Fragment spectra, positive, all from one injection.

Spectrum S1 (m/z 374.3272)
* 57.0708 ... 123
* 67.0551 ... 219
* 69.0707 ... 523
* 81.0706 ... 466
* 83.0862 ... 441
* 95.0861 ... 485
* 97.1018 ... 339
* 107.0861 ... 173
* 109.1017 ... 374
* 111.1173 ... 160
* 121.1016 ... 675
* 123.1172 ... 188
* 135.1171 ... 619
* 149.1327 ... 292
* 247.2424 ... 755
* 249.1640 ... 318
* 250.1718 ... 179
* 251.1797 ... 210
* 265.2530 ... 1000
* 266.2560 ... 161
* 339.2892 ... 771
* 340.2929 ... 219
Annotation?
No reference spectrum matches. No formula scored well. Low-mass fragments fit 123.1172 C9H15+, 121.1016 C9H13+, 111.1173 C8H15+, 109.1017 C8H13+, 107.0861 C8H11+, 97.1018 C7H13+, 95.0861 C7H11+, 83.0862 C6H11+, 81.0706 C6H9+, 69.0707 C5H9+, 67.0551 C5H7+, 57.0708 C4H9+. RT = 2968 s

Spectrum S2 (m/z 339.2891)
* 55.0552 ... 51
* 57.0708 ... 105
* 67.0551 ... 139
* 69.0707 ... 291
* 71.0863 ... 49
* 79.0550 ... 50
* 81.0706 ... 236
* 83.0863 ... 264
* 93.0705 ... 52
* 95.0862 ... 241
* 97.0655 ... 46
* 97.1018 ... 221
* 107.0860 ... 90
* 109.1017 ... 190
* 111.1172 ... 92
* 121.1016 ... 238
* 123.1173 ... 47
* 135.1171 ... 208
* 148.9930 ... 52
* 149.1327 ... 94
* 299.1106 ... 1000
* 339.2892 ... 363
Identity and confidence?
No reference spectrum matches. No formula scored well. Low-mass fragments fit 121.1016 C9H13+, 111.1172 C8H15+, 109.1017 C8H13+, 107.0860 C8H11+, 97.1018 C7H13+, 95.0862 C7H11+, 93.0705 C7H9+, 83.0863 C6H11+, 81.0706 C6H9+, 79.0550 C6H7+, 69.0707 C5H9+, 67.0551 C5H7+, 57.0708 C4H9+, 55.0552 C4H7+. RT = 2969 s

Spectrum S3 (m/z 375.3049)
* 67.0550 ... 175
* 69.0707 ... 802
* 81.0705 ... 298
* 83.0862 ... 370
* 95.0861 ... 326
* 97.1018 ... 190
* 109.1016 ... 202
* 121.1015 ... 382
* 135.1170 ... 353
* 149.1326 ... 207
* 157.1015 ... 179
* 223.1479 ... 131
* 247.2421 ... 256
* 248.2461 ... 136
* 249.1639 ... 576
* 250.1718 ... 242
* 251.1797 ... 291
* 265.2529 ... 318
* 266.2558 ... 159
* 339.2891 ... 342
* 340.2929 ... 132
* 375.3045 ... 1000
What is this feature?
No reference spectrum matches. No formula scored well. Low-mass fragments fit 157.1015 C12H13+, 121.1015 C9H13+, 109.1016 C8H13+, 97.1018 C7H13+, 95.0861 C7H11+, 83.0862 C6H11+, 81.0705 C6H9+, 69.0707 C5H9+, 67.0550 C5H7+. RT = 2970 s

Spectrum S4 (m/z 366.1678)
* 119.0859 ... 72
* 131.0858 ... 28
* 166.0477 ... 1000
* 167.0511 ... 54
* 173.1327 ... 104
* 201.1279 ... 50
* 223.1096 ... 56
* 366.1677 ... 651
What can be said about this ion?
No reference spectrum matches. No formula scored well. Low-mass fragments fit 173.1327 C13H17+, 119.0859 C9H11+. RT = 2972 s

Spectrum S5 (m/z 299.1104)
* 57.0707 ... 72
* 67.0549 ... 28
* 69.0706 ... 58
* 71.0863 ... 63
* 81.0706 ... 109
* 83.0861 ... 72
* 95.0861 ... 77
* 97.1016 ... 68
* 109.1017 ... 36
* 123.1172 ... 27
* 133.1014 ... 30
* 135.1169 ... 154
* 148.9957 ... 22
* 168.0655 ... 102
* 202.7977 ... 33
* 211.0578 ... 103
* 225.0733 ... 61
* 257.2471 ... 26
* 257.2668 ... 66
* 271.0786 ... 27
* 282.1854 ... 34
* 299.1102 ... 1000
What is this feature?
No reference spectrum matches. No formula scored well. Low-mass fragments fit 133.1014 C10H13+, 109.1017 C8H13+, 97.1016 C7H13+, 95.0861 C7H11+, 83.0861 C6H11+, 81.0706 C6H9+, 71.0863 C5H11+, 69.0706 C5H9+, 67.0549 C5H7+, 57.0707 C4H9+. RT = 2973 s

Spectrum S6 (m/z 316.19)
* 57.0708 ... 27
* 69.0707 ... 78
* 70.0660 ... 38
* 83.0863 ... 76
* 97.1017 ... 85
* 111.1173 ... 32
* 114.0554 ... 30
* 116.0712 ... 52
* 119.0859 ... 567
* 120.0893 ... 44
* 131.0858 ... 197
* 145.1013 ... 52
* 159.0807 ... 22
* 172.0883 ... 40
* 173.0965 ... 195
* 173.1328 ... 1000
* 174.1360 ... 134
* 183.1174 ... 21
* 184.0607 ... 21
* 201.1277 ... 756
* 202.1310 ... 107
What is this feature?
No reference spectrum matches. No formula scored well. Low-mass fragments fit 173.1328 C13H17+, 145.1013 C11H13+, 131.0858 C10H11+, 119.0859 C9H11+, 116.0712 C5H10NO2+, 97.1017 C7H13+, 83.0863 C6H11+, 69.0707 C5H9+. RT = 2977 s

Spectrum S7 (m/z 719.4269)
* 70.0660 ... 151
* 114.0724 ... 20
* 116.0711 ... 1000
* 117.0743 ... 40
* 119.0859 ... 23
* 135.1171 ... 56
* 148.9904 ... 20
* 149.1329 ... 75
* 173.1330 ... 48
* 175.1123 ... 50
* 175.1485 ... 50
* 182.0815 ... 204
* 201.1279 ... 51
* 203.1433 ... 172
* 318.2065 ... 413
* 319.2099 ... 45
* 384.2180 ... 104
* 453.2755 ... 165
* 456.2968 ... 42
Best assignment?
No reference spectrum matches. No formula scored well. Low-mass fragments fit 116.0711 C5H10NO2+, 70.0660 C4H8N+. RT = 2983 s

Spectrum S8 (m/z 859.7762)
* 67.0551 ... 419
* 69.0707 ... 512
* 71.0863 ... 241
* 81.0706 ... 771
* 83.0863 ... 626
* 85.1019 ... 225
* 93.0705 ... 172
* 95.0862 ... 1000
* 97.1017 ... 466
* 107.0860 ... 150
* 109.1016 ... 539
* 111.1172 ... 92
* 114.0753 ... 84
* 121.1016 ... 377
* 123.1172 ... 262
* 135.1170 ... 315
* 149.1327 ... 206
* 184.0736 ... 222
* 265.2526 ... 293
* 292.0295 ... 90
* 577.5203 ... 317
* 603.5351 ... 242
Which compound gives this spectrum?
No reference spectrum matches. No formula scored well. Low-mass fragments fit 123.1172 C9H15+, 121.1016 C9H13+, 111.1172 C8H15+, 109.1016 C8H13+, 107.0860 C8H11+, 97.1017 C7H13+, 95.0862 C7H11+, 93.0705 C7H9+, 85.1019 C6H13+, 83.0863 C6H11+, 81.0706 C6H9+, 71.0863 C5H11+, 69.0707 C5H9+, 67.0551 C5H7+. RT = 2985 s

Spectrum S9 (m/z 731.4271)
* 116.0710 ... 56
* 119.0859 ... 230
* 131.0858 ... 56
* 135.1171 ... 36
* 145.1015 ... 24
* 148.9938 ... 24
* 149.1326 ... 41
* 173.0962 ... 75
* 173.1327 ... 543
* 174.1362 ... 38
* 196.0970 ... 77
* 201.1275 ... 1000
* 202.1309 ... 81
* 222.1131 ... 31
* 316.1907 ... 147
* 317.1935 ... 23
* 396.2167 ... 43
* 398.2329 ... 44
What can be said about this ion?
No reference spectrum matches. No formula scored well. Low-mass fragments fit 173.1327 C13H17+, 131.0858 C10H11+, 119.0859 C9H11+, 116.0710 C5H10NO2+. RT = 2987 s

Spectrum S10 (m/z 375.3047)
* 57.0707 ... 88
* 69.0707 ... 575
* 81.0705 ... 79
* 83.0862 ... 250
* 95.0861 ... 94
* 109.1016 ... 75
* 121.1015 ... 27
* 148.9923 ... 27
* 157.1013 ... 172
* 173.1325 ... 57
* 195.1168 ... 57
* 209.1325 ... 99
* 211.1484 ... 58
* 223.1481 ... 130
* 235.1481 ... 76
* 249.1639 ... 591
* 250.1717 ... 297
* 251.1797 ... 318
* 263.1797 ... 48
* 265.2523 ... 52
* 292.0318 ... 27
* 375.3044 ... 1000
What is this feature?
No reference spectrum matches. No formula scored well. Low-mass fragments fit 173.1325 C13H17+, 157.1013 C12H13+, 109.1016 C8H13+, 95.0861 C7H11+, 83.0862 C6H11+, 81.0705 C6H9+, 69.0707 C5H9+, 57.0707 C4H9+. RT = 2990 s

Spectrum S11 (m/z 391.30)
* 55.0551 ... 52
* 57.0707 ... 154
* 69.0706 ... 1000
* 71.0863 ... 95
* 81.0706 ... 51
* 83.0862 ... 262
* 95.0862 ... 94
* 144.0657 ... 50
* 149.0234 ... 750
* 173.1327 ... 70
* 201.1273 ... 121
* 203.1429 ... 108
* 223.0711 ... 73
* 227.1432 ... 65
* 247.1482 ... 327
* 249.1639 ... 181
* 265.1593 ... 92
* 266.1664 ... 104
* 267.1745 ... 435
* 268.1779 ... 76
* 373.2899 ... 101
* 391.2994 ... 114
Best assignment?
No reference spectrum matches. No formula scored well. Low-mass fragments fit 173.1327 C13H17+, 144.0657 C6H10NO3+, 95.0862 C7H11+, 83.0862 C6H11+, 81.0706 C6H9+, 71.0863 C5H11+, 69.0706 C5H9+, 57.0707 C4H9+, 55.0551 C4H7+. RT = 2994 s

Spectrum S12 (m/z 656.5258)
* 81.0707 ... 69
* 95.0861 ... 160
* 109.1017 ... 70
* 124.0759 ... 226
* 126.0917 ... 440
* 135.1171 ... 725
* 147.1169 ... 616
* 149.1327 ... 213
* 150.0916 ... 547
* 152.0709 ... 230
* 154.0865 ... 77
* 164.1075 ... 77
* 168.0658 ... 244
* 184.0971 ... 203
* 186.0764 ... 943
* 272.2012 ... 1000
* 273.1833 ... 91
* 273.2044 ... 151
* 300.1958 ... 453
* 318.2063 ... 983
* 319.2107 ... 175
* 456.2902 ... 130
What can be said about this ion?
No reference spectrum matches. No formula scored well. Low-mass fragments fit 147.1169 C11H15+, 126.0917 C7H12NO+, 109.1017 C8H13+, 95.0861 C7H11+, 81.0707 C6H9+. RT = 3009 s

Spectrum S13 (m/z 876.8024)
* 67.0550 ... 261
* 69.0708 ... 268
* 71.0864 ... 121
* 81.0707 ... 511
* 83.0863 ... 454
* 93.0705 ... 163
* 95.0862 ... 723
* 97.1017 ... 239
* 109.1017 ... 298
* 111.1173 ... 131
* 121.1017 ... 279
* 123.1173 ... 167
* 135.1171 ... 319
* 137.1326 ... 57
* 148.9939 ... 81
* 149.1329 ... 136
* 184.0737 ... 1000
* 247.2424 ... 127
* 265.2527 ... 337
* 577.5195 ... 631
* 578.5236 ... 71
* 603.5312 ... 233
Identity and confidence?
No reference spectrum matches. No formula scored well. Low-mass fragments fit 137.1326 C10H17+, 123.1173 C9H15+, 121.1017 C9H13+, 111.1173 C8H15+, 109.1017 C8H13+, 97.1017 C7H13+, 95.0862 C7H11+, 93.0705 C7H9+, 83.0863 C6H11+, 81.0707 C6H9+, 71.0864 C5H11+, 69.0708 C5H9+, 67.0550 C5H7+. RT = 3017 s

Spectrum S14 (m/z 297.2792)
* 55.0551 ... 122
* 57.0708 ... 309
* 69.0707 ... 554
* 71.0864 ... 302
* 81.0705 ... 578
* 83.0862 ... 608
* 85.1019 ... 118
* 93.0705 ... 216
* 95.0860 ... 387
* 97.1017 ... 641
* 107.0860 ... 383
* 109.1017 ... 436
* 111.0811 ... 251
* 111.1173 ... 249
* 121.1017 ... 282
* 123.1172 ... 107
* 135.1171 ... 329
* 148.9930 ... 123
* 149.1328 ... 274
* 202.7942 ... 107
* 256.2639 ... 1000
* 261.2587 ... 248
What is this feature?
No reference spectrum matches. No formula scored well. Low-mass fragments fit 123.1172 C9H15+, 111.1173 C8H15+, 111.0811 C7H11O+, 109.1017 C8H13+, 97.1017 C7H13+, 95.0860 C7H11+, 93.0705 C7H9+, 85.1019 C6H13+, 83.0862 C6H11+, 81.0705 C6H9+, 71.0864 C5H11+, 69.0707 C5H9+, 57.0708 C4H9+, 55.0551 C4H7+. RT = 3018 s

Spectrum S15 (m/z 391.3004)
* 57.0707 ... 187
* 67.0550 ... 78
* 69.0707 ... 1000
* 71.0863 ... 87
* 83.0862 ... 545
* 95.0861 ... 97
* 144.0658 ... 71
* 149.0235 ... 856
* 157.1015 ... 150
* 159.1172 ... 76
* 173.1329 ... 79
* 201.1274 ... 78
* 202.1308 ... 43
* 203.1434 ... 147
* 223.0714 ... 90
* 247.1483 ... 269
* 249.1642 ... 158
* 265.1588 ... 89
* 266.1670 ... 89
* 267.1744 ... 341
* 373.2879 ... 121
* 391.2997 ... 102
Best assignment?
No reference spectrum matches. No formula scored well. Low-mass fragments fit 173.1329 C13H17+, 159.1172 C12H15+, 157.1015 C12H13+, 144.0658 C6H10NO3+, 95.0861 C7H11+, 83.0862 C6H11+, 71.0863 C5H11+, 69.0707 C5H9+, 67.0550 C5H7+, 57.0707 C4H9+. RT = 3018 s

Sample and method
Source: Aspergillus aculeatus
MS platform: Q Exactive
Study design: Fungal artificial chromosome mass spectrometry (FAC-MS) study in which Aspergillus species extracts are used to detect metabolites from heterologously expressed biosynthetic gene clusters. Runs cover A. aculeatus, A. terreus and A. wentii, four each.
Data set: FAC-MS A terreus
